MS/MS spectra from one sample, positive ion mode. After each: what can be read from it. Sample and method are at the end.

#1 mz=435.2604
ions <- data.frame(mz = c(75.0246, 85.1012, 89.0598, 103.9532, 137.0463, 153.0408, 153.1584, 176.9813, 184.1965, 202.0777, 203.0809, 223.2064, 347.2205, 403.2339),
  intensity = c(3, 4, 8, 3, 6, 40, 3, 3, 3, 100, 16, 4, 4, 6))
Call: Fragments with one fitting formula: 89.0598 C4H9O2+. Formula candidates: C22H35N4O5+ 0.29. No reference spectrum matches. Eluted at 8.6 min.

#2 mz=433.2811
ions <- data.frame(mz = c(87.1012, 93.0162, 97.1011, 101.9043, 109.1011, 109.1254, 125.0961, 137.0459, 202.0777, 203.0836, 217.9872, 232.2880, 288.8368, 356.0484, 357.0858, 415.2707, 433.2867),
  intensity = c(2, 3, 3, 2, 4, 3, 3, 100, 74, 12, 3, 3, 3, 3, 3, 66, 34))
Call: Precursor loses H2O to 415.2707. Formula candidates: C23H37N4O4+ 0.87. The first would be C23H36N4O4 as [M+H]+. Assuming C23H37N4O4+: peaks explained: 415.2707 C23H35N4O3+, 137.0459 C5H5N4O+. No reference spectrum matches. Eluted at 8.6 min.

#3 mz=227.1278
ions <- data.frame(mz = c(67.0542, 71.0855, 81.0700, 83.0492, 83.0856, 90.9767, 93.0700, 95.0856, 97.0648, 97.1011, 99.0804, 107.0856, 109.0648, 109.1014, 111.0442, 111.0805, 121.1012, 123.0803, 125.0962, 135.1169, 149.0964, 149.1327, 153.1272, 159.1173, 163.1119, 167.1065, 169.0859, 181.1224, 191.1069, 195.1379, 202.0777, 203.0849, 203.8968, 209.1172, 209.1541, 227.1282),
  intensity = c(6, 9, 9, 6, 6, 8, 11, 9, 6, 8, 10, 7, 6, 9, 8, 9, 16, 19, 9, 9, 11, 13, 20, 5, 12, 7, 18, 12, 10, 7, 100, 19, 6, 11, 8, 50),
  ann = c("C5H7+", "C5H11+", "C6H9+", "C5H7O+", "C6H11+", NA, "C7H9+", "C7H11+", "C6H9O+", "C7H13+", "C6H11O+", "C8H11+", "C7H9O+", "C8H13+", "C6H7O2+", "C7H11O+", "C9H13+", "C8H11O+", "C8H13O+", "C10H15+ loss of C2H4O4", "C10H13O+ loss of C2H6O3", "C11H17+ loss of CH2O4", "C10H17O+ loss of C2H2O3", NA, "C11H15O+ loss of CH2O2 + H2O", "C10H15O2+ loss of C2H4O2", "C9H13O3+ loss of C3H6O", "C11H17O2+ loss of CH2O2", "C12H15O2+ loss of 2 H2O", NA, NA, NA, NA, "C12H17O3+ loss of H2O", NA, "C12H19O4+ (precursor)"))
Call: Likely formula C12H18O4 ([M+H]+, ion C12H19O4+). Confidence 0.94. Eluted at 8.4 min.

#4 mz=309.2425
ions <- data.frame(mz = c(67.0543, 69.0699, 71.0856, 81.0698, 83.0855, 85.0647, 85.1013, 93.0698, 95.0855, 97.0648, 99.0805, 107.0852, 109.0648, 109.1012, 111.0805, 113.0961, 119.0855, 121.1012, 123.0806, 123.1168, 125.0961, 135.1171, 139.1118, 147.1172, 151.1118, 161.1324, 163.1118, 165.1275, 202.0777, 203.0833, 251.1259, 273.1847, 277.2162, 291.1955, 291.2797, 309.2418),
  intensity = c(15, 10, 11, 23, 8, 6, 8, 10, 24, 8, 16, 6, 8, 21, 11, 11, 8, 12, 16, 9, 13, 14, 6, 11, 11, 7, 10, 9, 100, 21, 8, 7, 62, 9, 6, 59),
  ann = c("C5H7+", "C5H9+", "C5H11+", "C6H9+", "C6H11+", "C5H9O+", "C6H13+", "C7H9+", "C7H11+", "C6H9O+", "C6H11O+", "C8H11+", "C7H9O+", "C8H13+", "C7H11O+", "C7H13O+", "C9H11+", "C9H13+", "C8H11O+", "C9H15+", "C8H13O+", "C10H15+", "C9H15O+", "C11H15+", "C10H15O+", "C12H17+", "C11H15O+", "C11H17O+", NA, NA, NA, NA, "C18H29O2+ loss of CH4O", NA, NA, "C19H33O3+ (precursor)"))
Call: The ion is C19H33O3+. Confidence 1.00. Eluted at 8.4 min.

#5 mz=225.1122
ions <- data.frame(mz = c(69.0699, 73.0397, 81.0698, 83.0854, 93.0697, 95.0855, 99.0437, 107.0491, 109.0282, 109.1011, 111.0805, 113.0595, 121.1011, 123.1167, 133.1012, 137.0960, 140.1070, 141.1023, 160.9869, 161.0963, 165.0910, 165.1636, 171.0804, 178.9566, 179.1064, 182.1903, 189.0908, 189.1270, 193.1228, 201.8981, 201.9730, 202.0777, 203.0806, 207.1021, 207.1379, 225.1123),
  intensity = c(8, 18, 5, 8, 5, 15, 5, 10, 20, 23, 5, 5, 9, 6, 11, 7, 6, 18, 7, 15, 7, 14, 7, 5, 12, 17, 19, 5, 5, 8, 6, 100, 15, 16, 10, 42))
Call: Likely formula C12H16O4 ([M+H]+, ion C12H17O4+). Eluted at 8.6 min.

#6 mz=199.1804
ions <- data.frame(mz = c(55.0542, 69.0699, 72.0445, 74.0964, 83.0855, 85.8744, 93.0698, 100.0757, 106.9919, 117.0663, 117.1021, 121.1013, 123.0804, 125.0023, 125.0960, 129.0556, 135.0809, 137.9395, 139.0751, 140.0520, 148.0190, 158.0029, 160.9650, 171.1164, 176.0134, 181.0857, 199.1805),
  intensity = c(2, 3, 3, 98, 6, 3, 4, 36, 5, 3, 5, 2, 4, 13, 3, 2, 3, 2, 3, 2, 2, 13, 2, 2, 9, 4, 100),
  ann = c(NA, NA, NA, "C4H12N+", "C6H11+", NA, "C7H9+", "C5H10NO+ loss of C6H13N", NA, NA, "C5H13N2O+ loss of C6H10", NA, NA, NA, NA, NA, NA, NA, NA, NA, NA, NA, NA, NA, NA, NA, "C11H23N2O+ (precursor)"))
Call: Tentatively 3-cyclohexyl-1,1-diethylurea, CCN(CC)C(=O)NC1CCCCC1 or a related isomer (C11H22N2O, [M+H]+). Likely class: Organic carbonic acids and derivatives. Confidence 0.50. Eluted at 8.6 min.
Structure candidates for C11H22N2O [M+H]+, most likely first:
0.47 3-cyclohexyl-1,1-diethylurea, CCN(CC)C(=O)NC1CCCCC1
0.53 something else

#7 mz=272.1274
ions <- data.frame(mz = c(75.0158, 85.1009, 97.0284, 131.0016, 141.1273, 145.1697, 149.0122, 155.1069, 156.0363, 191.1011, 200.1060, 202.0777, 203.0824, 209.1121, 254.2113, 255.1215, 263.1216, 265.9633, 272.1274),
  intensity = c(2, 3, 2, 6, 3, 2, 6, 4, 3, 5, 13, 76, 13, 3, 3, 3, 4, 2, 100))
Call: Fragments with one fitting formula: 155.1069 C9H15O2+. Formula candidates: C16H18NO3+ 0.19. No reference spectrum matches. Eluted at 8.4 min.

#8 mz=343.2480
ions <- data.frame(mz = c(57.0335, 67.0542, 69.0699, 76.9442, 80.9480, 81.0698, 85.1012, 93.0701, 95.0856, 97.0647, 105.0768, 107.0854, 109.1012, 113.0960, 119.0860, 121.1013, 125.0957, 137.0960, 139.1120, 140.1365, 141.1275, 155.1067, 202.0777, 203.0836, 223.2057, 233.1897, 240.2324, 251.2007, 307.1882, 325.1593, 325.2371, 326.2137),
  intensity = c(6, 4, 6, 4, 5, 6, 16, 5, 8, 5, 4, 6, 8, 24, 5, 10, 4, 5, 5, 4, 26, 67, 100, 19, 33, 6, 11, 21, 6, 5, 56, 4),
  ann = c("C3H5O+", "C5H7+", "C5H9+", NA, NA, "C6H9+", "C6H13+", "C7H9+", "C7H11+", "C6H9O+", NA, "C8H11+", "C8H13+", "C7H13O+", "C9H11+", "C9H13+", "C8H13O+", "C9H13O+", "C9H15O+", NA, "C9H17O+", "C9H15O2+", NA, NA, "C15H27O+", "C16H25O+", NA, "C16H27O2+ loss of C3H8O3", NA, NA, "C19H33O4+ loss of H2O", NA))
Call: The ion is C19H35O5+. Confidence 0.94. Eluted at 8.4 min.

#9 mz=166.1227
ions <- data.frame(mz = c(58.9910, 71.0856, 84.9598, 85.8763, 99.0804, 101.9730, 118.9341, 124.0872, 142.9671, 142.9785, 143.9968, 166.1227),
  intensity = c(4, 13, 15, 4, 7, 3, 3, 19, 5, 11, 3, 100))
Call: Fragments with one fitting formula: 124.0872 C6H10N3+, 99.0804 C6H11O+, 71.0856 C5H11+. Formula: undetermined. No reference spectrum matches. Eluted at 8.5 min.

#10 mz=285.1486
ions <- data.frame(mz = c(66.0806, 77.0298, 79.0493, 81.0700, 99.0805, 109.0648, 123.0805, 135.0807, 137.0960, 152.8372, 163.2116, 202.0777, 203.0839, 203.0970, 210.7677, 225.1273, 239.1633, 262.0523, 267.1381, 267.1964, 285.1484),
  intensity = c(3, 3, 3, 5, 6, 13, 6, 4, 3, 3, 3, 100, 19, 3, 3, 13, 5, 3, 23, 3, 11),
  ann = c(NA, NA, NA, "C6H9+", "C6H11O+", "C7H9O+", "C8H11O+", "C9H11O+", NA, NA, NA, NA, NA, NA, NA, "C16H17O+ loss of C2H4O2", NA, NA, "C18H19O2+ loss of H2O", NA, "C18H21O3+ (precursor)"))
Call: Likely formula C18H20O3 ([M+H]+, ion C18H21O3+). Confidence 0.72. Eluted at 8.5 min.

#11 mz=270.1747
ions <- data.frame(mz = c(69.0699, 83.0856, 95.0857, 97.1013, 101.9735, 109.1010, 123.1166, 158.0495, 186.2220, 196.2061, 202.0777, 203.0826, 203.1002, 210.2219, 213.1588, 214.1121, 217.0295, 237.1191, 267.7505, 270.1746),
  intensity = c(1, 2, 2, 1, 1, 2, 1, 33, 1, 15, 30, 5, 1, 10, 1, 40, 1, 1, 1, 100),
  ann = c(NA, "C6H11+", "C7H11+", NA, NA, "C8H13+", NA, NA, NA, NA, NA, NA, NA, NA, NA, "C8H16N5S+ loss of C4H8", NA, NA, NA, "C12H24N5S+ (precursor)"))
Call: Best ion formula, uncertain: C12H24N5S+. The call may need more than this one scan. Confidence 0.56. Eluted at 8.5 min.
Structure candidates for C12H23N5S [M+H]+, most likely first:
0.27 CSc1nc(NC(C)(C)C)nc(NC(C)(C)C)n1
0.73 something else

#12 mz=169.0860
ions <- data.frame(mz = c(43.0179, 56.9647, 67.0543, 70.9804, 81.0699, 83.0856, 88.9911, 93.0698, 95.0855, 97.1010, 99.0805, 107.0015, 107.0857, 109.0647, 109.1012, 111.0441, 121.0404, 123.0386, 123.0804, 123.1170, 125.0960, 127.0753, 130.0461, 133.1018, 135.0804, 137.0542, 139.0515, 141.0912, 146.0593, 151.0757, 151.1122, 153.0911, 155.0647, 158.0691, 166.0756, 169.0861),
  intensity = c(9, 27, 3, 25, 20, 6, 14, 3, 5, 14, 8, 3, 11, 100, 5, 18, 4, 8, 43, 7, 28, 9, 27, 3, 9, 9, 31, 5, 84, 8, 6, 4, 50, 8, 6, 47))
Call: Likely formula C9H12O3 ([M+H]+, ion C9H13O3+). Eluted at 8.5 min.

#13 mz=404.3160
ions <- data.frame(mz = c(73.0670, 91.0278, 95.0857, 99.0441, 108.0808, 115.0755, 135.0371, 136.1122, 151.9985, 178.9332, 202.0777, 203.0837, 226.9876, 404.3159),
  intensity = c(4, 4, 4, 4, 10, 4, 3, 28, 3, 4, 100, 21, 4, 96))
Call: Formula candidates: C25H42NO3+ 0.72. The first would be C25H41NO3 as [M+H]+. Assuming C25H42NO3+: main product ions: 136.1122 C9H14N+, 108.0808 C7H10N+, 95.0857 C7H11+. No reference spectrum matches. Eluted at 8.4 min.

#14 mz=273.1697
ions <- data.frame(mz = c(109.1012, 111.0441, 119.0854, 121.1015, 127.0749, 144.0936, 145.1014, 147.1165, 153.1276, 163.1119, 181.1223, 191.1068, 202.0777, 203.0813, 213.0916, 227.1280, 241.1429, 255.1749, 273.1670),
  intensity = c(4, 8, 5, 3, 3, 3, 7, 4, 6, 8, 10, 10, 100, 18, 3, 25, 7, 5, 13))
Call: The ion is C14H25O5+. A better scan would help confirm this. Some main peaks are unassigned, so the spectrum may be mixed. Eluted at 8.4 min.

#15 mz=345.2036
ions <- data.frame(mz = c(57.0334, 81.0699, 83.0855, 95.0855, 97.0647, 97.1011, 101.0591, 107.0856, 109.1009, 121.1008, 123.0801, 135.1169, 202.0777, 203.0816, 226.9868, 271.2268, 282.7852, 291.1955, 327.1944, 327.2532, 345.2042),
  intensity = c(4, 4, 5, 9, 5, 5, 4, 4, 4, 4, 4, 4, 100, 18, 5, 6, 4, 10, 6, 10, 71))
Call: The ion is C19H30NaO4+. Another ion of the same compound would help confirm this. Some main peaks are unassigned, so the spectrum may be mixed. Eluted at 8.5 min.

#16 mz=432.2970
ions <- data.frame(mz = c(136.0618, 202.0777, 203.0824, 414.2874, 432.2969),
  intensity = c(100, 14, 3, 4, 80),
  ann = c("C5H6N5+", NA, NA, NA, "C23H38N5O3+ (precursor)"))
Call: Likely formula C23H37N5O3 ([M+H]+, ion C23H38N5O3+). Likely class: Imidazopyrimidines. A better scan would help confirm this. Confidence 0.91. Eluted at 8.4 min.
Structure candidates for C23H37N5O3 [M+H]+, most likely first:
0.13 O=C(O)CCCCCCCCCCCCCCCCC(=O)Nc1ncnc2nc[nH]c12 (in silico)
0.04 9-(6-aminopurin-9-yl)-8-oxooctadecanoic acid, CCCCCCCCCC(C(=O)CCCCCCC(=O)O)n1cnc2c(N)ncnc21
0.03 10-(6-aminopurin-9-yl)-8-oxooctadecanoic acid, CCCCCCCCC(CC(=O)CCCCCCC(=O)O)n1cnc2c(N)ncnc21
0.80 something else

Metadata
Listed for the study as a whole: Synechococcus, environmental samples
Mass spectrometer: Orbitrap Exploris 480
Sample: method: Pos mode, MS2, Orbitrap Exploris 480, C18; material: algal extract only
Data set: DOM Interlab Ring Trial LCMS - Lab 26
MassIVE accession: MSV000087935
